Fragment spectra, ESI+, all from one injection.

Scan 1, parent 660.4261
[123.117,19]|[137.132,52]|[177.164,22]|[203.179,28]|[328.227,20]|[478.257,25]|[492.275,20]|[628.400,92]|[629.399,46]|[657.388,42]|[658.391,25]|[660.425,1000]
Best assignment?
Losses from the precursor: CH4O to 628.400. Small ions: 123.117 C9H15+. Observed at 995 s.

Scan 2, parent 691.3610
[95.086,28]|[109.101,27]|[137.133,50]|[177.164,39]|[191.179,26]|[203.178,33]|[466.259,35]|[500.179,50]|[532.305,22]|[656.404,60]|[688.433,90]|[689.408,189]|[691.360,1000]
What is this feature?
Small ions: 109.101 C8H13+, 95.086 C7H11+. Observed at 996 s.

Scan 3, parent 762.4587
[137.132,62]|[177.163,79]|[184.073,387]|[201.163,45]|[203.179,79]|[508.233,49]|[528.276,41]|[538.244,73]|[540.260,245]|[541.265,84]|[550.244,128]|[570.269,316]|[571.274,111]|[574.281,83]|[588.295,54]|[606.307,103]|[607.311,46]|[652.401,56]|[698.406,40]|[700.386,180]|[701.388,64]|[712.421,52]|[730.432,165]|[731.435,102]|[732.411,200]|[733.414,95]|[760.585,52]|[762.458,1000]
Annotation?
Losses from the precursor: CH4O to 730.432. Observed at 1001 s.

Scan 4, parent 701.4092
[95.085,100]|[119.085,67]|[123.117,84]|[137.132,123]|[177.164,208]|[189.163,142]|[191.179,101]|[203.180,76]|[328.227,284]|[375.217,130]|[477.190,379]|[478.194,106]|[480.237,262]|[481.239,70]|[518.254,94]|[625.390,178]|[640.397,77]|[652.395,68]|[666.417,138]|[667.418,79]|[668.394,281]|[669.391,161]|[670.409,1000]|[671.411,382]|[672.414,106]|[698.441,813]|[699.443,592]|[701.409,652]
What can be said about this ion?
Small ions: 123.117 C9H15+, 95.085 C7H11+. Observed at 1008 s.

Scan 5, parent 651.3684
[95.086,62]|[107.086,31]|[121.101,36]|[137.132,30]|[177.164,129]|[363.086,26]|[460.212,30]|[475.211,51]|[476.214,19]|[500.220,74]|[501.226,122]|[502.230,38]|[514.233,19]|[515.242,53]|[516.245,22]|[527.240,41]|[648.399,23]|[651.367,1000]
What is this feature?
Small ions: 121.101 C9H13+, 107.086 C8H11+, 95.086 C7H11+. Observed at 1010 s.

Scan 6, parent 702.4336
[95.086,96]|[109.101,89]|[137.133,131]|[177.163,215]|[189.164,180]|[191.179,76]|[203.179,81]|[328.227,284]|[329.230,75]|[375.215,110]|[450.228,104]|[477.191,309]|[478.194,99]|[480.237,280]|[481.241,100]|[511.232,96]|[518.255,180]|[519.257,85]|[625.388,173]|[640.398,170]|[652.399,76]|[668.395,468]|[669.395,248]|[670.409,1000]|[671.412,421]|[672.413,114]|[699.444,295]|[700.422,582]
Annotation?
Losses from the precursor: CH4O to 670.409. Small ions: 109.101 C8H13+, 95.086 C7H11+. Ranked ion formulas (unconfirmed): C36H65NO10P+ (score 0.26, explains 91%). Observed at 1010 s.

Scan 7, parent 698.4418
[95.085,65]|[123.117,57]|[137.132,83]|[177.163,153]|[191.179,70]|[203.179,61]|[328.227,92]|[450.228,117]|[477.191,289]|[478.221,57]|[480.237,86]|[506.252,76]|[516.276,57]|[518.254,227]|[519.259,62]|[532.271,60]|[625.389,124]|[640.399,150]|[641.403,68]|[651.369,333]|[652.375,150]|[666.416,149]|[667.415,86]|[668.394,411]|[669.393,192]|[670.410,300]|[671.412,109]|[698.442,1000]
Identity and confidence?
Losses from the precursor: C2H4 to 670.410, CH4O to 666.416. Small ions: 123.117 C9H15+, 95.085 C7H11+. Ranked ion formulas (unconfirmed): C37H65NO9P+ (score 0.09, explains 80%). Observed at 1010 s.

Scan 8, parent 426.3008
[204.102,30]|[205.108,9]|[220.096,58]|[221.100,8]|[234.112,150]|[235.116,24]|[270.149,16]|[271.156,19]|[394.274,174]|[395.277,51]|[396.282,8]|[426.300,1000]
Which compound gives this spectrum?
Ion formula probably C27H40NO3+. Estimated probability 0.73. Observed at 1013 s.
Peak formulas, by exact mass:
426.300 precursor
394.274 C26H36NO2+ (loss of CH4O)
270.149 C17H20NO2+
234.112 C13H16NO3+
220.096 C12H14NO3+
204.102 C12H14NO2+

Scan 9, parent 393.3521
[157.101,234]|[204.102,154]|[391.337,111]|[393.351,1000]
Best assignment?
Ion formula probably C29H45+. A better scan would help confirm this. Observed at 1013 s.

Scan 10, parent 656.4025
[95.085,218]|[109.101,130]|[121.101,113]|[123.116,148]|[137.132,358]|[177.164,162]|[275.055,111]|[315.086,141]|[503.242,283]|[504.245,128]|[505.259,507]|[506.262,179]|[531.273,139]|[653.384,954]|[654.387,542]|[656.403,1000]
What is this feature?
Small ions: 123.116 C9H15+, 109.101 C8H13+, 95.085 C7H11+. Observed at 1015 s.

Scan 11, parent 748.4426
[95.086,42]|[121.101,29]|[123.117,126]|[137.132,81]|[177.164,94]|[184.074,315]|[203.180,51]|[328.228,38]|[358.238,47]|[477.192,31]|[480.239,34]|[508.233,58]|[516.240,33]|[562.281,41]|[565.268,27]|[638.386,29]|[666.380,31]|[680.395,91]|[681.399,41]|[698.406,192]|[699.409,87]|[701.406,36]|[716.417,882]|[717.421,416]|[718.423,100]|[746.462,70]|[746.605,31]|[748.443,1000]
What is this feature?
Losses from the precursor: CH4O to 716.417. Small ions: 123.117 C9H15+. Ranked ion formulas (unconfirmed): C44H62NO9+ (score 0.10, explains 91%); C37H67NO12P+ (score 0.09, explains 96%). Observed at 1016 s.

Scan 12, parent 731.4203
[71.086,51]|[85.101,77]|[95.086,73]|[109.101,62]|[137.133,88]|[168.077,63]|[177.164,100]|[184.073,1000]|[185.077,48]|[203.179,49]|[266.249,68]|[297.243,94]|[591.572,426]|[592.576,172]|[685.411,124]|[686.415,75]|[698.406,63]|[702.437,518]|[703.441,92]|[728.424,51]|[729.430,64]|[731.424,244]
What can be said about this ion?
Losses from the precursor: CH2O2 to 685.411. Small ions: 109.101 C8H13+, 95.086 C7H11+, 85.101 C6H13+, 71.086 C5H11+. Observed at 1019 s.

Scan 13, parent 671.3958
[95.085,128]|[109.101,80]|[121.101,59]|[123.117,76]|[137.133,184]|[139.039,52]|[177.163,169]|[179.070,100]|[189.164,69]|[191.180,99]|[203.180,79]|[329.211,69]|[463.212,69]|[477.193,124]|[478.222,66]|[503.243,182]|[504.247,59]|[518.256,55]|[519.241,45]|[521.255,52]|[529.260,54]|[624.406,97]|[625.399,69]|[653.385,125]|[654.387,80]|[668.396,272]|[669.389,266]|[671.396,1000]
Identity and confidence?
Ion formula probably C42H55O7+. Estimated probability 0.60. Observed at 1020 s.
Peak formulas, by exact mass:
653.385 C42H53O6+ (loss of H2O)
529.260 C33H37O6+
521.255 C31H37O7+
519.241 C31H35O7+
503.243 C31H35O6+
477.193 C28H29O7+
463.212 C28H31O6+
329.211 C21H29O3+
203.180 C15H23+
191.180 C14H23+
189.164 C14H21+
179.070 C10H11O3+
139.039 C7H7O3+
123.117 C9H15+
121.101 C9H13+
109.101 C8H13+
95.085 C7H11+

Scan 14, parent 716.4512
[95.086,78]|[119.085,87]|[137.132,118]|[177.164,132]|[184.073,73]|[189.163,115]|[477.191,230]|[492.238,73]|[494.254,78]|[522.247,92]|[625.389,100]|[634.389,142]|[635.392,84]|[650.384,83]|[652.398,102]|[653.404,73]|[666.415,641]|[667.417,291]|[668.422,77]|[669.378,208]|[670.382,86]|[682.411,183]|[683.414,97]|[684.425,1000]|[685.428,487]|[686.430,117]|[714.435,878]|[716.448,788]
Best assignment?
Losses from the precursor: CH4O to 684.425, C3H9NO2 to 625.389. Small ions: 119.085 C9H11+, 95.086 C7H11+. Observed at 1021 s.

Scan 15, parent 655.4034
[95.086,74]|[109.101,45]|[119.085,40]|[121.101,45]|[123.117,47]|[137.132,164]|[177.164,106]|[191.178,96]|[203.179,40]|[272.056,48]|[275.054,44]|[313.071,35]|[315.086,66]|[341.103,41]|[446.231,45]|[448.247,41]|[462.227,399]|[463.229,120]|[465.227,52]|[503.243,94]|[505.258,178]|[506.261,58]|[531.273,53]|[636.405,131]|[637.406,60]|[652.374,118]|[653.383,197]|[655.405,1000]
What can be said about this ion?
Small ions: 123.117 C9H15+, 121.101 C9H13+, 119.085 C9H11+, 109.101 C8H13+, 95.086 C7H11+. Observed at 1021 s.

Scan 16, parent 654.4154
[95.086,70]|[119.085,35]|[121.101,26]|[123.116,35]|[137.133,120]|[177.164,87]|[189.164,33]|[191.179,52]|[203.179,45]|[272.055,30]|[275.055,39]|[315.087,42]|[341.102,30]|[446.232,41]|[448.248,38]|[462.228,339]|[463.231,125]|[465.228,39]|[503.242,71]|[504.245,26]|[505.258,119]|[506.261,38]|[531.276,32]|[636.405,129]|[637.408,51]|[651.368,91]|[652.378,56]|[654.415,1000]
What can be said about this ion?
Ion formula probably C42H56NO5+. Estimated probability 0.86. Observed at 1023 s.
Peak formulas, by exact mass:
654.415 precursor
636.405 C42H54NO4+ (loss of H2O)
462.228 C28H32NO5+
448.248 C28H34NO4+
446.232 C28H32NO4+
272.055 C14H10NO5+
203.179 C15H23+
191.179 C14H23+
189.164 C14H21+
123.116 C9H15+
121.101 C9H13+
119.085 C9H11+
95.086 C7H11+

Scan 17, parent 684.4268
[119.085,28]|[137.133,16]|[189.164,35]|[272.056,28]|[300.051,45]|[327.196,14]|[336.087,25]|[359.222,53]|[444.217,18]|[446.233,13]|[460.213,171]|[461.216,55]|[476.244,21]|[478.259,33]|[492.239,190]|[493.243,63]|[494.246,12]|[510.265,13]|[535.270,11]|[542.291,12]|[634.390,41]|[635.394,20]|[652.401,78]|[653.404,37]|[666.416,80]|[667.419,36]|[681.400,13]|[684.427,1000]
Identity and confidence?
Losses from the precursor: H2O to 666.416, CH4O to 652.401. Small ions: 119.085 C9H11+. Ranked ion formulas (unconfirmed): C43H58NO6+ (score 0.43, explains 100%); C36H63NO9P+ (score 0.33, explains 100%). Observed at 1030 s.

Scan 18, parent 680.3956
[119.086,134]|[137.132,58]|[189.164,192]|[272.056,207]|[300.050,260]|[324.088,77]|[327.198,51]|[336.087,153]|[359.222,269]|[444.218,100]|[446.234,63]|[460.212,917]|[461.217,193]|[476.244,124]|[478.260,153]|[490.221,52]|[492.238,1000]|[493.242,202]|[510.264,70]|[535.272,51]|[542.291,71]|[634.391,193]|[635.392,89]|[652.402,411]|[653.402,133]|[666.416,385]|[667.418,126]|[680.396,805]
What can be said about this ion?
Losses from the precursor: CO to 652.402, CH2O2 to 634.391. Small ions: 119.086 C9H11+. Ranked ion formulas (unconfirmed): C43H54NO6+ (score 0.15, explains 86%). Observed at 1032 s.

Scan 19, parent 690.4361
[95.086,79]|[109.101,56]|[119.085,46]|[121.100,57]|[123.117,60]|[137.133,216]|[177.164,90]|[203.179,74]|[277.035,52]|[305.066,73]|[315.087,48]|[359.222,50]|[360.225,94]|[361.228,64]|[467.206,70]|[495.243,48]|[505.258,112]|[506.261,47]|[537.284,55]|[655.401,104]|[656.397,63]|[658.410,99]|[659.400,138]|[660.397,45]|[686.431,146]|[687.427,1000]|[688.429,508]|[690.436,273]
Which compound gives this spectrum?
Losses from the precursor: H2O + NH3 to 655.401. Small ions: 123.117 C9H15+, 109.101 C8H13+, 95.086 C7H11+. Observed at 1032 s.

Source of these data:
Species: Ircinia (sponge)
Setting: Solomon Islands
Method: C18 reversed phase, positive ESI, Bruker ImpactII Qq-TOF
Extract: dichloromethane-methanol (1:1)
Material: frozen sponge tissue
Study: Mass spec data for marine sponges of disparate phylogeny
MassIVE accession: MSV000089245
